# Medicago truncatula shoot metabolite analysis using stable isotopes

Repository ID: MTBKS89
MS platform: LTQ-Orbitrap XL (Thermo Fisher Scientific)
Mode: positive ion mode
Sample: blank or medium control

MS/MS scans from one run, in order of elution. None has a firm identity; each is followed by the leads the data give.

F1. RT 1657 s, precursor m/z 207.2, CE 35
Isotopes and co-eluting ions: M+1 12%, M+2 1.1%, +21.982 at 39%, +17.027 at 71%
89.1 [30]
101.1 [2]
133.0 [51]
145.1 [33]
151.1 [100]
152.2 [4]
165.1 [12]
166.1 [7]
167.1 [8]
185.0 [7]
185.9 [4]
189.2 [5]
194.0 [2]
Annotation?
Tentative composition C10H23O4+. This spectrum alone may not be enough to confirm it.

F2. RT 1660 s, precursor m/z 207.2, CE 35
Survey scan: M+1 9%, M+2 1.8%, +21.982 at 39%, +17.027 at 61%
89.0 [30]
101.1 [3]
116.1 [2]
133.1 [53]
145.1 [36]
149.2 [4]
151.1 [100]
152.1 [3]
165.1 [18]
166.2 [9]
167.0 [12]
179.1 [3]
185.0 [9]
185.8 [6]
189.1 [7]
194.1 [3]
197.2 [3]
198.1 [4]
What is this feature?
Tentative composition C10H23O4+. This spectrum alone may not be enough to confirm it.

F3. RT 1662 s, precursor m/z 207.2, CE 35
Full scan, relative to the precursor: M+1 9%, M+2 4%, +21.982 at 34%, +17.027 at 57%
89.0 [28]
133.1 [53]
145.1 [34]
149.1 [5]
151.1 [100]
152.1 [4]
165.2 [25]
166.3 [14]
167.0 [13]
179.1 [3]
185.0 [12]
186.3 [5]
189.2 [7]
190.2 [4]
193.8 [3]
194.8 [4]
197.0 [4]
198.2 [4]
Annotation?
Tentative composition C10H23O4+. This spectrum alone may not be enough to confirm it.

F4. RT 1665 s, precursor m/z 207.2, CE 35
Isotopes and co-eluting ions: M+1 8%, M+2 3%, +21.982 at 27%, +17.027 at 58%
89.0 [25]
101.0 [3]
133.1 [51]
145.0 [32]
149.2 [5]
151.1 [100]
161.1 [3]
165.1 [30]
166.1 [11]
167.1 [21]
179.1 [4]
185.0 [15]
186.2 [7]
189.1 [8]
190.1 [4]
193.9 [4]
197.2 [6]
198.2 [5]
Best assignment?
Tentative composition C10H23O4+. This spectrum alone may not be enough to confirm it.

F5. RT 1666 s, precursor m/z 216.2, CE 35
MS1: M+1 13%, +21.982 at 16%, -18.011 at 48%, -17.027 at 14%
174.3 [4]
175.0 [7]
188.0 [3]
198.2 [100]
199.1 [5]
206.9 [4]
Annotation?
Tentative composition C11H22NO3+. This spectrum alone may not be enough to confirm it.

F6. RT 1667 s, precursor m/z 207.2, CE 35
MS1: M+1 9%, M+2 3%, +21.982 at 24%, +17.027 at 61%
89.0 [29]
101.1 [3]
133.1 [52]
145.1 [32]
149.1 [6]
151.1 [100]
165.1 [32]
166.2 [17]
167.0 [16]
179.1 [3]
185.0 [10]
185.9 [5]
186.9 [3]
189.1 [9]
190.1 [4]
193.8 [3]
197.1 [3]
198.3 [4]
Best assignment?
Tentative composition C10H23O4+. This spectrum alone may not be enough to confirm it.

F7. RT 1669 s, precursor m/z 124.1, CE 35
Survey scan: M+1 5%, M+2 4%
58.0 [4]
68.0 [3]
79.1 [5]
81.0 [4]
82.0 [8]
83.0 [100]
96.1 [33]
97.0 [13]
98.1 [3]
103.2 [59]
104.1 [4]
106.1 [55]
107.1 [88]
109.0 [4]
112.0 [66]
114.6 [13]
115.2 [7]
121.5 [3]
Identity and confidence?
Tentative composition C6H10N3+. This spectrum alone may not be enough to confirm it.

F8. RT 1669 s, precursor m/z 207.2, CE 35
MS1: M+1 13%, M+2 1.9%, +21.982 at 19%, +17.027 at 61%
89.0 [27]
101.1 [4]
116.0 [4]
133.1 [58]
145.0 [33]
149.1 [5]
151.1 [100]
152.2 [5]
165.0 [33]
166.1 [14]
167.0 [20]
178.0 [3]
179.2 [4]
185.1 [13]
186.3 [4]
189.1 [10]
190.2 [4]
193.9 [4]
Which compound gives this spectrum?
Tentative composition C10H23O4+. This spectrum alone may not be enough to confirm it.
